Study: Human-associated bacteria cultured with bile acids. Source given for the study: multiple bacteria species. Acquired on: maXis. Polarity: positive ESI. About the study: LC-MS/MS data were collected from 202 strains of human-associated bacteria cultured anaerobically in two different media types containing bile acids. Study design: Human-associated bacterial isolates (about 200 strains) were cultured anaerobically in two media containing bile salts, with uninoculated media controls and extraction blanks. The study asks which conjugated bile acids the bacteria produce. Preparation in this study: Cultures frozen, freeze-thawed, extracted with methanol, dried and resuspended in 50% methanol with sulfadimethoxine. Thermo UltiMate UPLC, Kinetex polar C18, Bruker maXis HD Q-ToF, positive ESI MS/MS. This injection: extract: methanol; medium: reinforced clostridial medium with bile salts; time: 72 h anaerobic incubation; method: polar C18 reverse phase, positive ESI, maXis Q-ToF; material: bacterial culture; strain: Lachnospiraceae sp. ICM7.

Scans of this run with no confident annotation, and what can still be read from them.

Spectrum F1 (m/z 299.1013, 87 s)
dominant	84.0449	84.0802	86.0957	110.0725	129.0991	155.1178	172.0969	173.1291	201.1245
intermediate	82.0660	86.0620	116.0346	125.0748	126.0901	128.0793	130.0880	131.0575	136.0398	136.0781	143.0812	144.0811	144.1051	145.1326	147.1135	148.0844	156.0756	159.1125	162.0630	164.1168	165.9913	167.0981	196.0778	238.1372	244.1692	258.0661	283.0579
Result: Mass differences fit H3PO4 to 201.1245. Small ions: 144.0811 C10H10N+, 143.0812 C6H11N2O2+, 116.0346 C4H6NO3+, 86.0957 C5H12N+, 84.0802 C5H10N+, 84.0449 C4H6NO+, 82.0660 C5H8N+. Often a marker: 86.0957 (leucine or isoleucine immonium), 84.0802 (lysine or pipecolate immonium), 84.0449 (glutamate or glutamine fragment); isomers are possible.

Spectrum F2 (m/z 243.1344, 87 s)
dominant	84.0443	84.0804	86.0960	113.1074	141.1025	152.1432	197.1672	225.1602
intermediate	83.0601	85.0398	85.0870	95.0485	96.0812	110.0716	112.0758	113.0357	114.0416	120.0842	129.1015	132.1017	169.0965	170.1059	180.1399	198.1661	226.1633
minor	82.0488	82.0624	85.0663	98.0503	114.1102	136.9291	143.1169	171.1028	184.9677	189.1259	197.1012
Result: C11H19N2O4+; most likely C11H18N2O4 as [M+H]+. No structure assigned. Class: Carboxylic acids and derivatives. (p = 0.88).
Fragment ions: 169.0965 C8H13N2O2+ (C3H6O2 lost); 152.1432 C10H18N+ (CHNO4 lost); 141.1025 C7H13N2O+ (C4H6O3 lost); 132.1017 C6H14NO2+ (C5H5NO2 lost); 129.1015 C6H13N2O+ (C5H6O3 lost); 113.1074 C6H13N2+ (C5H6O4 lost); 112.0758 C6H10NO+ (C5H9NO3 lost); 96.0812 C6H10N+ (C5H9NO4 lost); 95.0485 C6H7O+ (C5H12N2O3 lost); 86.0960 C5H12N+ (C6H7NO4 lost); 85.0398 C3H5N2O+ (C8H14O3 lost); 84.0804 C5H10N+ (C6H9NO4 lost); 84.0443 C4H6NO+ (C7H13NO3 lost); 83.0601 C4H7N2+ (C7H12O4 lost)

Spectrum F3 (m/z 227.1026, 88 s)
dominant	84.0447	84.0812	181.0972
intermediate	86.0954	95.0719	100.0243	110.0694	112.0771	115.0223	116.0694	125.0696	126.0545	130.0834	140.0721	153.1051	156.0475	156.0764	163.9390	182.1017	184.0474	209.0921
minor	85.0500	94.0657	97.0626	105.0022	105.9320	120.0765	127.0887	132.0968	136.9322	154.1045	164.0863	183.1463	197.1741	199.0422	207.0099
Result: Composition C10H15N2O4+; not identified further. This scan alone may not settle the call. (p = 0.97).
Fragment ions: 209.0921 C10H13N2O3+ (H2O lost); 184.0474 C7H8N2O4+•; 181.0972 C9H13N2O2+ (CH2O2 lost); 126.0545 C6H8NO2+ (C4H7NO2 lost); 86.0954 C5H12N+ (C5H3NO4 lost); 84.0812 C5H10N+ (C5H5NO4 lost); 84.0447 C4H6NO+ (C6H9NO3 lost)

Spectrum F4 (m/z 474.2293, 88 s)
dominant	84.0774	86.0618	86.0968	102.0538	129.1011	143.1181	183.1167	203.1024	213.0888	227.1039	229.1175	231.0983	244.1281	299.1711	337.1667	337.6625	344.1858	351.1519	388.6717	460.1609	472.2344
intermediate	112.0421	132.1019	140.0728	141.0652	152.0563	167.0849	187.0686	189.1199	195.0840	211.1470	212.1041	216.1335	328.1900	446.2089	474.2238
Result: Small ions: 143.1181 C7H15N2O+, 141.0652 C6H9N2O2+, 86.0968 C5H12N+. Often a marker: 86.0968 (leucine or isoleucine immonium); isomers are possible.

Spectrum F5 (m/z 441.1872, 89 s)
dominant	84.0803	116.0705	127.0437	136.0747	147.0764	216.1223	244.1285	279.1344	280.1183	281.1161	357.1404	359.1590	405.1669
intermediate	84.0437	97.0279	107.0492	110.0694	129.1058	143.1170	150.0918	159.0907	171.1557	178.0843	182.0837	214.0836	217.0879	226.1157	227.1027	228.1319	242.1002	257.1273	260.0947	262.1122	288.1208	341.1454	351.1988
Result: C20H29N2O9+; most likely C20H28N2O9 as [M+H]+. No structure assigned. Class: Carboxylic acids and derivatives. This scan alone may not settle the call. (p = 0.88).
Fragment ions: 405.1669 C20H25N2O7+ (2 H2O lost); 359.1590 C19H23N2O5+ (CH6O4 lost); 357.1404 C16H23NO8+•; 341.1454 C16H23NO7+•; 288.1208 C13H20O7+•; 281.1161 C18H17O3+ (C2H12N2O6 lost); 280.1183 C14H18NO5+ (C6H11NO4 lost); 279.1344 C14H19N2O4+ (C6H10O5 lost); 260.0947 C17H12N2O+•; 257.1273 C15H17N2O2+ (C5H12O7 lost); 227.1027 C10H15N2O4+; 217.0879 C16H11N+•; 216.1223 C10H18NO4+; 214.0836 C10H14O5+•; 182.0837 C12H10N2+•; 159.0907 C10H11N2+; 150.0918 C9H12NO+; 147.0764 C5H11N2O3+; 143.1170 C7H15N2O+; 136.0747 C8H10NO+; 116.0705 C5H10NO2+; 107.0492 C7H7O+; 97.0279 C5H5O2+; 84.0803 C5H10N+; 84.0437 C4H6NO+
Possible structures for C20H28N2O9 [M+H]+ (probability): O=C(CNC(Cc1ccc(O)cc1)C(=O)N1CCCC1C(=O)O)C(O)C(O)C(O)CO (in silico) (0.06); O=C(O)C1CCCN1C(=O)C(Cc1ccc(O)cc1)NCC1(O)OC(CO)C(O)C1O (in silico) (0.05); not listed (0.89)

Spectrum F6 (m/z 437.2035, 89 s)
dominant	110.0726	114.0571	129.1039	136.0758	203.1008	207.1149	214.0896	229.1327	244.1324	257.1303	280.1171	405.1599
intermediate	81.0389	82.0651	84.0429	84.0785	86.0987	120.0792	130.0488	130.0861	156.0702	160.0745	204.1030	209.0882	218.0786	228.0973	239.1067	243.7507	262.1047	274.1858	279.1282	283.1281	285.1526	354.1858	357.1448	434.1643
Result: Ion formula probably C20H29N4O7+. This scan alone may not settle the call. (p = 0.77).
Fragment ions: 357.1448 C19H21N2O5+ (CH8N2O2 lost); 283.1281 C13H19N2O5+ (C7H10N2O2 lost); 280.1171 C14H18NO5+ (C6H11N3O2 lost); 279.1282 C9H19N4O6+ (C11H10O lost); 244.1324 C15H18NO2+ (C5H11N3O5 lost); 239.1067 C16H15O2+ (C4H14N4O5 lost); 229.1327 C14H17N2O+; 228.0973 C9H14N3O4+; 209.0882 C5H13N4O5+; 160.0745 C8H8N4+•; 136.0758 C8H10NO+; 130.0861 C6H12NO2+; 82.0651 C5H8N+

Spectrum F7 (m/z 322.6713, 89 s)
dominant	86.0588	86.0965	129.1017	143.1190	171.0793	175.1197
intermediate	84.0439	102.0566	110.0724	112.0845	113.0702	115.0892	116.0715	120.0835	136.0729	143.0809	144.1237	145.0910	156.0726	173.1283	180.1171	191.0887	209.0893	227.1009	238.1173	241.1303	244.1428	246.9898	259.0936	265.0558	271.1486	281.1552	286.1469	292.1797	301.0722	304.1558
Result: Small ions: 116.0715 C5H10NO2+, 113.0702 C5H9N2O+, 86.0965 C5H12N+, 84.0439 C4H6NO+. Often a marker: 86.0965 (leucine or isoleucine immonium); isomers are possible.

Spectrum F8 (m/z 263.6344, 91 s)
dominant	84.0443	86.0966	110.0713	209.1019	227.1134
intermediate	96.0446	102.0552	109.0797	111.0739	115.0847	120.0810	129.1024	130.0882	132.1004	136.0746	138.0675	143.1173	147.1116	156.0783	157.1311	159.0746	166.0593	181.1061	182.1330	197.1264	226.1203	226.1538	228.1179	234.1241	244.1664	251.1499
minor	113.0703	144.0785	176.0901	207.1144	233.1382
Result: Unassigned.

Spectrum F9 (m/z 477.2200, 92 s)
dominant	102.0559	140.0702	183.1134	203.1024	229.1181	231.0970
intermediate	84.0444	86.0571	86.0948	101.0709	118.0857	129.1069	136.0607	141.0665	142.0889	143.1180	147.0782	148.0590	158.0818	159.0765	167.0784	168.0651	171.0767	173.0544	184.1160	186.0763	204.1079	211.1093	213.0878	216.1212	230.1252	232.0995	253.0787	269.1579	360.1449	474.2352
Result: Probably not a sample metabolite as such: magnesium adduct ion, MgC15H39N3O10S+. (p = 0.54)

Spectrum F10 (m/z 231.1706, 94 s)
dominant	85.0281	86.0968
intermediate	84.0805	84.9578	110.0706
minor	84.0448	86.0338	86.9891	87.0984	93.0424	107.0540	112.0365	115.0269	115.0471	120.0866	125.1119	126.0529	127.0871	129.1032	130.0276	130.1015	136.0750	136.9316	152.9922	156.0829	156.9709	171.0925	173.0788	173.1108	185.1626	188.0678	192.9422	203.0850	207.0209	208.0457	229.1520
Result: Tentatively ValylIsoleucine, CCC(C)C(NC(=O)C(N)C(C)C)C(=O)O or a related isomer (C11H22N2O3, [M+H]+). Class: Carboxylic acids and derivatives. (p = 0.57).
Fragment ions: 86.0968 C5H12N+ (C6H11NO3 lost); 85.0281 C4H5O2+ (C7H18N2O lost); 84.0805 C5H10N+ (C6H13NO3 lost)

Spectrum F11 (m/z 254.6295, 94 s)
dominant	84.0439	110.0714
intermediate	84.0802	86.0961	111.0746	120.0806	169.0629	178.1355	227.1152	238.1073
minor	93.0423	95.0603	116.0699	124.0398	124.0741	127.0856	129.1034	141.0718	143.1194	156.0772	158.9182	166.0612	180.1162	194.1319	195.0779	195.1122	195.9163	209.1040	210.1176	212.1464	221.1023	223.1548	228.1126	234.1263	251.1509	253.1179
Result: No confident match or formula.

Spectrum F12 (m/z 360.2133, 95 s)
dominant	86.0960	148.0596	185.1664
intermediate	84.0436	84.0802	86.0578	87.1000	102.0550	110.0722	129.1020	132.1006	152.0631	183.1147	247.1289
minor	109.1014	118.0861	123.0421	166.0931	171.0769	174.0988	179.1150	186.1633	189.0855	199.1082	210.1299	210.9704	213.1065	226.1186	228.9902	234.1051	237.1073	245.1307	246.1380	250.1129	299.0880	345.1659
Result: Tentatively Leu-Val-Glu, CC(C)CC(N)C(=O)NC(C(=O)NC(CCC(=O)O)C(=O)O)C(C)C or a related isomer (C16H29N3O6, [M+H]+). (p = 0.52).
Fragment ions: 247.1289 C10H19N2O5+ (C6H11NO lost); 237.1073 C8H17N2O6+ (C8H13N lost); 171.0769 C7H11N2O3+ (C9H19NO3 lost); 148.0596 C5H10NO4+; 129.1020 C6H13N2O+; 110.0722 C5H8N3+; 102.0550 C4H8NO2+; 86.0960 C5H12N+; 84.0802 C5H10N+; 84.0436 C4H6NO+
Possible structures for C16H29N3O6 [M+H]+ (probability): Leu-Val-Glu, CC(C)CC(N)C(=O)NC(C(=O)NC(CCC(=O)O)C(=O)O)C(C)C (0.28); Ile-Val-Glu, CCC(C)C(N)C(=O)NC(C(=O)NC(CCC(=O)O)C(=O)O)C(C)C (0.13); not listed (0.59)

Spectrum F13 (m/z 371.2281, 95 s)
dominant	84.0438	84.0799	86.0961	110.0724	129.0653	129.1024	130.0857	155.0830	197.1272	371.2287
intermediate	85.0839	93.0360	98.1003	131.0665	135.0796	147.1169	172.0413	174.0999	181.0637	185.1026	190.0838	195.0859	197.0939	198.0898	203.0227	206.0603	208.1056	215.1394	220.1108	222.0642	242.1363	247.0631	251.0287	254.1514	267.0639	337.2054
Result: Composition C17H31N4O5+; not identified further. This scan alone may not settle the call. (p = 0.97).
Fragment ions: 371.2287 C17H31N4O5+ (precursor); 242.1363 C10H18N4O3+•; 215.1394 C10H19N2O3+ (C7H12N2O2 lost); 197.1272 C10H17N2O2+ (C7H14N2O3 lost); 197.0939 C12H11N3+•; 185.1026 C7H13N4O2+ (C10H18O3 lost); 147.1169 C11H15+; 135.0796 C9H11O+; 130.0857 C6H12NO2+; 129.1024 C6H13N2O+; 129.0653 C5H9N2O2+; 86.0961 C5H12N+; 84.0799 C5H10N+; 84.0438 C4H6NO+

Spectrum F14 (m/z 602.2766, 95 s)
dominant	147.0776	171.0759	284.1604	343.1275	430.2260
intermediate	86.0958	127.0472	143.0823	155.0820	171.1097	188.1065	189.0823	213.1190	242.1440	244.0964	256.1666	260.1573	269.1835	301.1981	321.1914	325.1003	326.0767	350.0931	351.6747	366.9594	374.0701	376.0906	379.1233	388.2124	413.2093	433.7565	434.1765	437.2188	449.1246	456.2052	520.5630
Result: C24H40N7O11+; most likely C24H39N7O11 as [M+H]+. No structure assigned. This scan alone may not settle the call. (p = 0.86).
Fragment ions: 456.2052 C14H30N7O10+ (C10H10O lost); 449.1246 C14H21N6O11+ (C10H19N lost); 434.1765 C17H28N3O10+ (C7H12N4O lost); 350.0931 C10H16N5O9+; 343.1275 C15H21NO8+•; 301.1981 C12H25N6O3+; 269.1835 C9H25N4O5+; 244.0964 C14H14NO3+; 213.1190 C5H17N4O5+; 188.1065 C12H14NO+; 171.0759 C7H11N2O3+; 155.0820 C7H11N2O2+; 143.0823 C6H11N2O2+; 86.0958 C5H12N+

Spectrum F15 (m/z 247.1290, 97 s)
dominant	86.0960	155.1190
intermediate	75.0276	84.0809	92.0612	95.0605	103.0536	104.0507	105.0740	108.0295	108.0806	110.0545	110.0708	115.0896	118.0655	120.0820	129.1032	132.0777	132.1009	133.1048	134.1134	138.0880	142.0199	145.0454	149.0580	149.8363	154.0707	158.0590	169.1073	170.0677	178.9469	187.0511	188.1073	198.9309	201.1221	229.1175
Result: Ion formula probably C10H19N2O5+. Class: Carboxylic acids and derivatives. (p = 0.80).
Fragment ions: 229.1175 C10H17N2O4+ (H2O lost); 201.1221 C9H17N2O3+ (CH2O2 lost); 170.0677 C7H10N2O3+•; 158.0590 C10H8NO+ (H11NO4 lost); 154.0707 C4H12NO5+ (C6H7N lost); 118.0655 C8H8N+ (C2H11NO5 lost); 108.0806 C7H10N+ (C3H9NO5 lost); 108.0295 C2H6NO4+ (C8H13NO lost); 103.0536 C8H7+ (C2H12N2O5 lost); 95.0605 C5H7N2+ (C5H12O5 lost); 86.0960 C5H12N+ (C5H7NO5 lost); 84.0809 C5H10N+ (C5H9NO5 lost)
Possible structures for C10H18N2O5 [M+H]+ (probability): Ile-Asp, CCC(C)C(N)C(=O)NC(CC(=O)O)C(=O)O (0.06); beta-Asp-Ile, CCC(C)C(NC(=O)CC(N)C(=O)O)C(=O)O (0.05); not listed (0.89)

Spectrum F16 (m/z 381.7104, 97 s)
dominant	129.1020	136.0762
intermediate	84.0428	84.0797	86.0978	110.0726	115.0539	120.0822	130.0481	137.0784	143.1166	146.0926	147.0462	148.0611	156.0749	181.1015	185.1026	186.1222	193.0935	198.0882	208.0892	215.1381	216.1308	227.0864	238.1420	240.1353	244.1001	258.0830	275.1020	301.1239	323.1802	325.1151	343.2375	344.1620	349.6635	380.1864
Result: Small ions: 136.0762 C8H10NO+, 115.0539 C9H7+. Often a marker: 136.0762 (tyrosine immonium); isomers are possible.
